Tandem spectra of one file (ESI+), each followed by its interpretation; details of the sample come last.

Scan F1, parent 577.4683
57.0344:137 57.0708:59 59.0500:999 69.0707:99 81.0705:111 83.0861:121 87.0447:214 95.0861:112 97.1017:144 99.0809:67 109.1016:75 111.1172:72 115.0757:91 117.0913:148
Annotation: Small ions: 117.0913 C6H13O2+, 115.0757 C6H11O2+, 111.1172 C8H15+, 109.1016 C8H13+, 99.0809 C6H11O+, 97.1017 C7H13+, 95.0861 C7H11+, 87.0447 C4H7O2+, 83.0861 C6H11+, 81.0705 C6H9+, 69.0707 C5H9+, 59.0500 C3H7O+. Retention 2200 s.

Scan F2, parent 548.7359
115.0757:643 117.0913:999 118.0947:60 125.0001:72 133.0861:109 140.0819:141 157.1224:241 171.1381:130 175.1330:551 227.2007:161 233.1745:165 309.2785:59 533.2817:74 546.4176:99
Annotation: Small ions: 117.0913 C6H13O2+, 115.0757 C6H11O2+. Retention 2180 s.

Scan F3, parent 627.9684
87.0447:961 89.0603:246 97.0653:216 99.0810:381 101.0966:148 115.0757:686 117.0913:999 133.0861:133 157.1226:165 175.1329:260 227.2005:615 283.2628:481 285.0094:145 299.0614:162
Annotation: Small ions: 117.0913 C6H13O2+, 115.0757 C6H11O2+, 101.0966 C6H13O+, 99.0810 C6H11O+, 97.0653 C6H9O+, 89.0603 C4H9O2+, 87.0447 C4H7O2+. Retention 2191 s.

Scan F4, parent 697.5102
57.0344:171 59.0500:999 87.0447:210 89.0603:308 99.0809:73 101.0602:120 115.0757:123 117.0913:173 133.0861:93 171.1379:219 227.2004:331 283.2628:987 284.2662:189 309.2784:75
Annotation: Small ions: 117.0913 C6H13O2+, 115.0757 C6H11O2+, 101.0602 C5H9O2+, 99.0809 C6H11O+, 89.0603 C4H9O2+, 87.0447 C4H7O2+, 59.0500 C3H7O+. Retention 2198 s.

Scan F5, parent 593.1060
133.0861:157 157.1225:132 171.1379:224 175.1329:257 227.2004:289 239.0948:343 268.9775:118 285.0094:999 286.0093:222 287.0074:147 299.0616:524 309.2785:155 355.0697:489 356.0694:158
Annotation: Reads as siloxane background ion. (p = 0.95). Retention 2185 s.

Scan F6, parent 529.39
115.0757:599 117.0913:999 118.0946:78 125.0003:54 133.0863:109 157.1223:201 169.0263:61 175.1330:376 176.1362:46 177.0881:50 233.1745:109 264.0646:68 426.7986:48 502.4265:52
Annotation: Small ions: 117.0913 C6H13O2+, 115.0757 C6H11O2+. Retention 2183 s.

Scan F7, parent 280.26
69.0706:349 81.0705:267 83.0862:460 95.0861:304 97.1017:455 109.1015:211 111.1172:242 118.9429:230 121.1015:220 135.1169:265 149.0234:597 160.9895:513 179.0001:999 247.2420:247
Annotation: Small ions: 69.0706 C5H9+. Retention 2205 s.

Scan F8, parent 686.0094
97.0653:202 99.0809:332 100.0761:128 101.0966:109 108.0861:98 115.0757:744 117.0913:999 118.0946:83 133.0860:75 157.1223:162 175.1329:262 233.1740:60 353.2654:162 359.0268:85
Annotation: Small ions: 117.0913 C6H13O2+, 115.0757 C6H11O2+, 101.0966 C6H13O+, 100.0761 C5H10NO+, 99.0809 C6H11O+, 97.0653 C6H9O+. Retention 2184 s.

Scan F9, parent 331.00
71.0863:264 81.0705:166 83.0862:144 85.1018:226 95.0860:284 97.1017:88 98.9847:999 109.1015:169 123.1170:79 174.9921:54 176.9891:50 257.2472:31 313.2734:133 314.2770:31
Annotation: Small ions: 123.1170 C9H15+, 109.1015 C8H13+, 97.1017 C7H13+, 95.0860 C7H11+, 85.1018 C6H13+, 83.0862 C6H11+, 81.0705 C6H9+, 71.0863 C5H11+. Retention 2186 s.

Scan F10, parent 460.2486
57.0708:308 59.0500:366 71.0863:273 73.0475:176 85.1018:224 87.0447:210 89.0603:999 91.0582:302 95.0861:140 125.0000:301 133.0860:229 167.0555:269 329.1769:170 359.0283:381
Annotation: Small ions: 95.0861 C7H11+, 89.0603 C4H9O2+, 87.0447 C4H7O2+, 85.1018 C6H13+, 71.0863 C5H11+, 59.0500 C3H7O+. Retention 2185 s.

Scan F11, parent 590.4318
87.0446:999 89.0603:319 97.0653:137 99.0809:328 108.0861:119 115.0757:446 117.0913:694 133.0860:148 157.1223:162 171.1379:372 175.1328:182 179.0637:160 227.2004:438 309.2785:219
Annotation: Small ions: 117.0913 C6H13O2+, 115.0757 C6H11O2+, 99.0809 C6H11O+, 97.0653 C6H9O+, 89.0603 C4H9O2+, 87.0446 C4H7O2+. Retention 2196 s.

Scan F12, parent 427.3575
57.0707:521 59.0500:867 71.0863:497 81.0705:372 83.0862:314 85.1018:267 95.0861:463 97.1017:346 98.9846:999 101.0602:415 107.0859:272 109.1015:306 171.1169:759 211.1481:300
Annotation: Small ions: 109.1015 C8H13+, 107.0859 C8H11+, 101.0602 C5H9O2+, 97.1017 C7H13+, 95.0861 C7H11+, 85.1018 C6H13+, 83.0862 C6H11+, 81.0705 C6H9+, 71.0863 C5H11+, 59.0500 C3H7O+. Retention 2205 s.

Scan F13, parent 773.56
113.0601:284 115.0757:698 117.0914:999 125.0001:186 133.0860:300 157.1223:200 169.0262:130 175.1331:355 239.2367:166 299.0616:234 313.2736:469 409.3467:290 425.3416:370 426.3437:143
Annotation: Small ions: 117.0914 C6H13O2+, 115.0757 C6H11O2+, 113.0601 C6H9O2+. Retention 2179 s.

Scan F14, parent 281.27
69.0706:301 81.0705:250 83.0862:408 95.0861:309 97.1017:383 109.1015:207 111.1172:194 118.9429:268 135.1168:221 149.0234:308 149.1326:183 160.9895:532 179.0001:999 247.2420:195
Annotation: Small ions: 81.0705 C6H9+, 69.0706 C5H9+. Retention 2177 s.

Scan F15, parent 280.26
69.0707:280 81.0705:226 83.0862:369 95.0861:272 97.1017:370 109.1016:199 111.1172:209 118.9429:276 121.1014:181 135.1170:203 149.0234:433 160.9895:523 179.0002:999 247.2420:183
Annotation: Small ions: 69.0707 C5H9+. Retention 2183 s.

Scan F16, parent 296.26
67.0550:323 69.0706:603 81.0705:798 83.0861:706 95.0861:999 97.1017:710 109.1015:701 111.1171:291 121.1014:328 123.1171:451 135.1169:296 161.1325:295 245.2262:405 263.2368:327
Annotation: Small ions: 123.1171 C9H15+, 121.1014 C9H13+, 111.1171 C8H15+, 109.1015 C8H13+, 97.1017 C7H13+, 95.0861 C7H11+, 83.0861 C6H11+, 81.0705 C6H9+, 69.0706 C5H9+, 67.0550 C5H7+. Retention 2179 s.

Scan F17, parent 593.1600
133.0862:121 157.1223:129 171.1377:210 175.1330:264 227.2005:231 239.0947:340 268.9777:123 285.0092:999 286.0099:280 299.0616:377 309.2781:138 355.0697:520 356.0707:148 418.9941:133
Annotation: Reads as siloxane background ion. (p = 0.95). Retention 2177 s.

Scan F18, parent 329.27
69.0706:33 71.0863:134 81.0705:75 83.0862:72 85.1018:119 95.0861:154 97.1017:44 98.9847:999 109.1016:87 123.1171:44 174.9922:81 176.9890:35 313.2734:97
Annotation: Small ions: 109.1016 C8H13+, 95.0861 C7H11+, 85.1018 C6H13+, 83.0862 C6H11+, 81.0705 C6H9+, 71.0863 C5H11+. Retention 2194 s.

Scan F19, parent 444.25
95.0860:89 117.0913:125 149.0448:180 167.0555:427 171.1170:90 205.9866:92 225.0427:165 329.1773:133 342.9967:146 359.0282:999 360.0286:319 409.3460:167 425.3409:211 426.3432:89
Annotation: Reads as siloxane background ion. (p = 0.95). Retention 2177 s.

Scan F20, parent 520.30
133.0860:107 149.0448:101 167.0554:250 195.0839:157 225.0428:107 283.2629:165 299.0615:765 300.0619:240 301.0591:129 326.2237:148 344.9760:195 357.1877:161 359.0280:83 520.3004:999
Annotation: No annotation. Retention 2195 s.

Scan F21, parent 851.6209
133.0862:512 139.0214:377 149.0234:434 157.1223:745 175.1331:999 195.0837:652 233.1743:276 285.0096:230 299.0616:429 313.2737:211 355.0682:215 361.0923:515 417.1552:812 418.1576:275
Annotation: No annotation. Retention 2194 s.

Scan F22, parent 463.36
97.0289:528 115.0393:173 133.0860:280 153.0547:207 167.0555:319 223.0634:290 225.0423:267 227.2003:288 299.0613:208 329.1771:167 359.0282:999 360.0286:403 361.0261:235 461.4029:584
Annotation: Reads as siloxane background ion. (p = 0.95). Retention 2178 s.

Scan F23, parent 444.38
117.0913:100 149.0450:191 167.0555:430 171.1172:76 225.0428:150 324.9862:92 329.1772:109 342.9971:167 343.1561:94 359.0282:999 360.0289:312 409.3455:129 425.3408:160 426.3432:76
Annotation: Reads as siloxane background ion. (p = 0.95). Retention 2179 s.

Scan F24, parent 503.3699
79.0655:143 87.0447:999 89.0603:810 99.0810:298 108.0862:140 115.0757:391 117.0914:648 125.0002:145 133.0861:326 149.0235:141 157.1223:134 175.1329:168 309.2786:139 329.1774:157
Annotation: Small ions: 117.0914 C6H13O2+, 115.0757 C6H11O2+, 99.0810 C6H11O+, 89.0603 C4H9O2+, 87.0447 C4H7O2+. Retention 2205 s.

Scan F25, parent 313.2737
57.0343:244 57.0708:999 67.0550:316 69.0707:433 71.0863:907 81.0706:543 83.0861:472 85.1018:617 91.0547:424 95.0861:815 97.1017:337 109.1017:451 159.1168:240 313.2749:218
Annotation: Small ions: 109.1017 C8H13+, 97.1017 C7H13+, 95.0861 C7H11+, 91.0547 C7H7+, 85.1018 C6H13+, 83.0861 C6H11+, 81.0706 C6H9+, 71.0863 C5H11+, 69.0707 C5H9+, 67.0550 C5H7+, 57.0343 C3H5O+. Retention 2205 s.

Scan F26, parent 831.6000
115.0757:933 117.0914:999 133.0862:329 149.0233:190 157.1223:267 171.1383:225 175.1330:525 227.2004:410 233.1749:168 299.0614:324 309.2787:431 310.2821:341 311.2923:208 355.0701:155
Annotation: Small ions: 117.0914 C6H13O2+, 115.0757 C6H11O2+. Retention 2188 s.

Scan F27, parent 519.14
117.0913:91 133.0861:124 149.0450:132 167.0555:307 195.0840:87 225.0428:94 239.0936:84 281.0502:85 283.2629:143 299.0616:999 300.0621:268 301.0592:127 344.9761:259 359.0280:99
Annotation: Reads as siloxane background ion. (p = 0.95). Retention 2185 s.

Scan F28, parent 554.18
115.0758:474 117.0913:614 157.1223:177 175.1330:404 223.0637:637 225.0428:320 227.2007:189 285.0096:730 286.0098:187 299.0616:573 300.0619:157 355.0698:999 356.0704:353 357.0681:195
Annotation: Reads as siloxane background ion. (p = 0.95). Retention 2189 s.

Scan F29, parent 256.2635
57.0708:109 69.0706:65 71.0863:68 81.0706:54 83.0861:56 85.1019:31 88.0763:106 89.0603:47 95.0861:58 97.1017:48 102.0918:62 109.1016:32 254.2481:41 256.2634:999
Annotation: Small ions: 102.0918 C5H12NO+, 97.1017 C7H13+, 88.0763 C4H10NO+, 85.1019 C6H13+, 83.0861 C6H11+, 71.0863 C5H11+, 69.0706 C5H9+. Retention 2192 s.

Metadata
Species: Theonella swinhoei
Mass spectrometer: Q Exactive
Study design: Extracts of whole Theonella swinhoei (yellow chemotype) sponge were compared with two Entotheonella-enriched cell fractions obtained by differential centrifugation. The aim is to link the sponge's polyketides and modified peptides to the Entotheonella symbiont.
Sample metadata: material: whole sponge; strain: yellow chemotype
Project: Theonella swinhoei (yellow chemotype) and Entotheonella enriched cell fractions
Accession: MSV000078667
